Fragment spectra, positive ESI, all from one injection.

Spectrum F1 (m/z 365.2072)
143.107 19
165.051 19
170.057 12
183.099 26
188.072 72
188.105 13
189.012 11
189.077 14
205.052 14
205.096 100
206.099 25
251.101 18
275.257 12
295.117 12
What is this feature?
Candidate ion formulas, none certain: C19H29N2O5+, score 0.16. Eluted at 83 s.

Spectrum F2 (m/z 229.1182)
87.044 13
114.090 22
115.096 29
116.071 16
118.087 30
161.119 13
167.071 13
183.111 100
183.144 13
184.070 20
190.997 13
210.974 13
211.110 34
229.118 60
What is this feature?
The ion is C10H17N2O4+. A better scan would help confirm this. Eluted at 84 s.

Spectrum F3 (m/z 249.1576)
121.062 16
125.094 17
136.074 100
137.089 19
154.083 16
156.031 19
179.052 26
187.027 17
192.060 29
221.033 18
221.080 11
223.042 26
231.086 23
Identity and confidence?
The ion is C12H22N2NaO2+. A better scan would help confirm this. Eluted at 84 s.

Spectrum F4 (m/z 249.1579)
99.045 11 C5H7O2+ (loss of C7H15N2Na)
106.054 11
114.082 9
136.074 100 C6H11NNaO+ (loss of C6H11NO)
137.073 12 C7H9N2O+ (loss of C5H13NaO)
154.086 20 C8H12NO2+ (loss of C4H10NNa)
171.089 15
180.106 10
181.169 7
183.114 7
214.920 11
221.080 8
223.050 7
233.035 10
Best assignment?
The ion is C12H22N2NaO2+. A better scan would help confirm this. Estimated probability 0.96. Eluted at 86 s.

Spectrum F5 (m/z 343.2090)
139.071 8 C6H12NaO2+
140.074 8
143.107 8 C8H15O2+
182.079 8
183.099 100 C8H16NaO3+ (loss of C8H16O3)
183.169 7
184.097 6
185.106 7
209.043 7
231.072 10
233.078 10
249.117 10
279.027 11
327.085 13
What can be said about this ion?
The ion is C16H32NaO6+. A better scan would help confirm this. Estimated probability 0.95. Eluted at 89 s.

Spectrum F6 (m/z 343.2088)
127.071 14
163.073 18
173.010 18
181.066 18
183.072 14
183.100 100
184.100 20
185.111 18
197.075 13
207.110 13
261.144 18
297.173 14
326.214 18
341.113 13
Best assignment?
The ion is C16H32NaO6+. A better scan would help confirm this. Eluted at 90 s.

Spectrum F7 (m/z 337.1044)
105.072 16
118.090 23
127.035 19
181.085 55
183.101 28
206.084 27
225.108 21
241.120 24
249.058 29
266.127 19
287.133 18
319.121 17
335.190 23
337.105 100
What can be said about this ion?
Ion formula probably C18H18NaO5+. Another ion of the same compound would help confirm this. Eluted at 91 s.

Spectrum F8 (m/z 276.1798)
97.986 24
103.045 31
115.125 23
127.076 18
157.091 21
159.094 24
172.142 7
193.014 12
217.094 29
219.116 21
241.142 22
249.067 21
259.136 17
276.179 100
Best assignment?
Mass differences fit H2O + NH3 to 241.142. By mass alone: 115.125 C6H15N2+. Eluted at 92 s.

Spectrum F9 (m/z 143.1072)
97.024 22
107.086 36 C8H11+ (loss of 2 H2O)
107.109 17
125.097 27 C8H13O+ (loss of H2O)
143.105 100 C8H15O2+ (precursor)
Annotation?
[M+H]+ of C8H14O2; a weak lead is gamma-Octanolactone, CCCCC1CCC(=O)O1 or something close to it. Estimated probability 0.53. Eluted at 94 s.
Chance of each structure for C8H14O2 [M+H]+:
gamma-Octanolactone, CCCCC1CCC(=O)O1 (43%)
1-methyl-4-methylidenecyclohexane-1,3-diol, C=C1CCC(C)(O)CC1O (5%)
6-methyl-7,9-dioxabicyclo[4.2.1]nonane, CC12CCCCC(CO1)O2 (4%)
something else (48%)

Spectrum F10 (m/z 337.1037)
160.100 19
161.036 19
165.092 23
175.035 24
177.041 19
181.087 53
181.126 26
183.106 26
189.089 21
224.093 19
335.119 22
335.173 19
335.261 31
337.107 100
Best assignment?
Ion formula probably C18H18NaO5+. Another ion of the same compound would help confirm this. Eluted at 95 s.

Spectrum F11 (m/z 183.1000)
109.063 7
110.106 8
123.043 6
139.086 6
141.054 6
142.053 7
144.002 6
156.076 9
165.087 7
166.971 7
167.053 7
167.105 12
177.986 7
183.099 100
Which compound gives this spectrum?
Ion formula probably C8H16NaO3+. A better scan would help confirm this. Eluted at 95 s.

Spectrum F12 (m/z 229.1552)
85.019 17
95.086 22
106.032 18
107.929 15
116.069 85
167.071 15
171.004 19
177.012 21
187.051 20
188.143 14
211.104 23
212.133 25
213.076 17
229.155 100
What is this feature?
Ion formula probably C11H21N2O3+. A better scan would help confirm this. Eluted at 97 s.

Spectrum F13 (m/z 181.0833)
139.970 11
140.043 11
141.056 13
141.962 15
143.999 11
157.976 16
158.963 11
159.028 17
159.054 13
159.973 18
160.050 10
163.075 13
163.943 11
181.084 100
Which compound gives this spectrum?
The ion is C8H14NaO3+. Another ion of the same compound would help confirm this. Eluted at 98 s.

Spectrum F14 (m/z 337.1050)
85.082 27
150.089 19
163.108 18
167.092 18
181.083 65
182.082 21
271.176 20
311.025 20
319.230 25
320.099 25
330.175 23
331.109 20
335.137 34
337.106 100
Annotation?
Ion formula probably C18H18NaO5+. Another ion of the same compound would help confirm this. Eluted at 98 s.

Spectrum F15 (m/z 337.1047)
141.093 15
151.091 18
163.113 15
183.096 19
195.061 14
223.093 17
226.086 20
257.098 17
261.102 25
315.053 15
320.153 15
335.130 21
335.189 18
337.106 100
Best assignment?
Ion formula probably C18H18NaO5+. Another ion of the same compound would help confirm this. Eluted at 104 s.

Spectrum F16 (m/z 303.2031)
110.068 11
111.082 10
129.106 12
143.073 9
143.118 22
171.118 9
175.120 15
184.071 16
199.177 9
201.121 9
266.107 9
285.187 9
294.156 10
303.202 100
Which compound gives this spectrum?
Unassigned. Eluted at 109 s.

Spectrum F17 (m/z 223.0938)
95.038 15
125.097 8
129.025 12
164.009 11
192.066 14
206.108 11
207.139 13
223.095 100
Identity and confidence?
Ion formula probably C10H16NaO4+. A better scan would help confirm this. Eluted at 111 s.

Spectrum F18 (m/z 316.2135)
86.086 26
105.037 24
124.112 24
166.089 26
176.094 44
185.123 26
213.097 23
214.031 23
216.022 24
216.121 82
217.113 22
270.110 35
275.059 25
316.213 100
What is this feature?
Ion formula probably C16H30NO5+. A better scan would help confirm this. Much of the strong signal is not assigned to this ion. Eluted at 111 s.

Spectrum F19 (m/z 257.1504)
84.046 7 C4H6NO+ (loss of C8H15NO3)
101.072 19 C4H9N2O+ (loss of C8H12O3)
111.081 89 C7H11O+ (loss of C5H10N2O3)
112.083 10
128.107 15 C7H14NO+ (loss of C5H7NO3)
129.067 50 C5H9N2O2+ (loss of C7H12O2)
130.050 59 C5H8NO3+ (loss of C7H13NO)
147.077 61 C5H11N2O3+ (loss of C7H10O)
173.057 13 C6H9N2O4+ (loss of C6H12)
211.144 6 C11H19N2O2+ (loss of CH2O2)
239.139 9 C12H19N2O3+ (loss of H2O)
240.124 14 C12H18NO4+ (loss of NH3)
241.130 4
257.150 100 C12H21N2O4+ (precursor)
Best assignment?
Ion C12H21N2O4+, likely [M+H]+ of C12H20N2O4; structure open. Class: Carboxylic acids and derivatives. Estimated probability 0.72. Eluted at 115 s.
Chance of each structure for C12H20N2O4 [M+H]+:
N(2)-[(2E)-3-methylhex-2-enoyl]-glutamine, CCCC(C)=CC(=O)NC(CCC(N)=O)C(=O)O (17%)
5-amino-2-(hept-2-enoylamino)-5-oxopentanoic acid, CCCCC=CC(=O)NC(CCC(N)=O)C(=O)O (in silico) (6%)
something else (77%)

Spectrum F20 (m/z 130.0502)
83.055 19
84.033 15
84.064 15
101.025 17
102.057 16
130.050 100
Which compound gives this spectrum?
The ion is C5H8NO3+. A better scan would help confirm this. Eluted at 115 s.

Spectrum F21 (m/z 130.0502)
83.061 12
84.044 26 C4H6NO+ (loss of CH2O2)
130.049 100 C5H8NO3+ (precursor)
Which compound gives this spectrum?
Ion C5H8NO3+, likely [M+H]+ of C5H7NO3; structure open. Estimated probability 0.83. Eluted at 117 s.
Chance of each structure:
Pyroglutamic acid, O=C1CCC(C(=O)O)N1 as [M+H]+ (36%)
3,4-dihydro-2H-1,4-oxazine-3-carboxylic acid, O=C(O)C1COC=CN1 as [M+H]+ (6%)
4-hydroxy-2,3-dihydro-1H-pyrrole-2-carboxylic acid, O=C(O)C1CC(O)=CN1 as [M+H]+ (5%)
glutamic acid, NC(CCC(=O)O)C(=O)O as [M+H-H2O]+ (5%)
something else (48%)

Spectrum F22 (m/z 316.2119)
99.045 10 C5H7O2+
116.073 10
149.066 10
164.032 9
175.122 8
176.092 22 C7H14NO4+ (loss of C9H16O)
176.120 11
216.097 9
216.124 28 C10H18NO4+ (loss of C6H12O)
217.129 21
231.060 15
263.143 11
314.127 9
316.212 100 C16H30NO5+ (precursor)
Annotation?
Ion C16H30NO5+, likely [M+H]+ of C16H29NO5; structure open. A better scan would help confirm this. Estimated probability 0.75. Eluted at 119 s.
Chance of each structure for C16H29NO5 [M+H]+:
COC(=O)CCC(=O)OCCN1C(C)(C)CC(O)CC1(C)C (27%)
C=C(CC(=O)OC)OOCCN1C(C)(C)CC(O)CC1(C)C (11%)
COC(=O)CCC(=O)OCCN1C(C)(C)CCC(O)C1(C)C (4%)
something else (58%)

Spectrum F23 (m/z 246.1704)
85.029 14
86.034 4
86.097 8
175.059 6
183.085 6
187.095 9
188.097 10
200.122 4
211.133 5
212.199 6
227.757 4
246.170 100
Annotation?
The ion is C12H24NO4+. Eluted at 119 s.

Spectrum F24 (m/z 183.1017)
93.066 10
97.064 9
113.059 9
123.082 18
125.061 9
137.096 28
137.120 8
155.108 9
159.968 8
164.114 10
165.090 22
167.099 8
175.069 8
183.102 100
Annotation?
Ion C10H15O3+, likely [M+H]+ of C10H14O3; structure open. Eluted at 121 s.

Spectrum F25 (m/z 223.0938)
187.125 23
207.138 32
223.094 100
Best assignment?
Ion formula probably C10H16NaO4+. Another ion of the same compound would help confirm this. Eluted at 124 s.

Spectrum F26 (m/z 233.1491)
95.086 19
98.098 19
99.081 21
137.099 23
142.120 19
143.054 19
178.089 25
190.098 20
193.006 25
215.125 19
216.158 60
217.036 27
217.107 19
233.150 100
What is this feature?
By mass alone: 98.098 C6H12N+, 95.086 C7H11+. Eluted at 127 s.

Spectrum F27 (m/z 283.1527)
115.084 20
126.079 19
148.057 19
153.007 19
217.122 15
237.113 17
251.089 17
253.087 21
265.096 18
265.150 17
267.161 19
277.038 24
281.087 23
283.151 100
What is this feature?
Ion formula probably C15H23O5+. A better scan would help confirm this. Much of the strong signal is not assigned to this ion. Eluted at 130 s.

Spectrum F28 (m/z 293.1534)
76.021 2
97.102 13 C7H13+ (loss of C5H12N2O4S)
115.112 6 C7H15O+ (loss of C5H10N2O3S)
129.090 2
143.095 2
162.022 15 C5H8NO3S+ (loss of C7H17NO)
164.003 2
179.048 100 C5H11N2O3S+ (loss of C7H14O)
179.094 2
180.052 6
181.047 4
202.107 2
276.117 2
293.155 16 C12H25N2O4S+ (precursor)
What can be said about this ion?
Likely S-(1-hydroxy-3-methylhexan-3-yl)-cysteinylglycine, CCCC(C)(CCO)SCC(N)C(=O)NCC(=O)O or a close isomer (C12H24N2O4S, [M+H]+). Estimated probability 0.72. Eluted at 130 s.
Chance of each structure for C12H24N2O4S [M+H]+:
S-(1-hydroxy-3-methylhexan-3-yl)-cysteinylglycine, CCCC(C)(CCO)SCC(N)C(=O)NCC(=O)O (72%)
something else (28%)

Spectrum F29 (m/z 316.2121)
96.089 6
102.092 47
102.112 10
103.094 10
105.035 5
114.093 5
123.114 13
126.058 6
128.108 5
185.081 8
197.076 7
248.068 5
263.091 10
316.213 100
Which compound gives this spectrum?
Ion formula probably C16H30NO5+. A better scan would help confirm this. Eluted at 130 s.

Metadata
Organism: Homo sapiens
Instrument: maXis
Preparation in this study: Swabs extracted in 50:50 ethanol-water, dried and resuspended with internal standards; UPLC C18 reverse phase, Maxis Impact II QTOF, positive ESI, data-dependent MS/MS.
This injection: time: Week 8; clinical group: healthy; material: skin swab, armpit; method: reverse phase C18, positive ESI, Maxis Impact II
Dataset: Lululemon clothes study
Tags: clothes, beauty
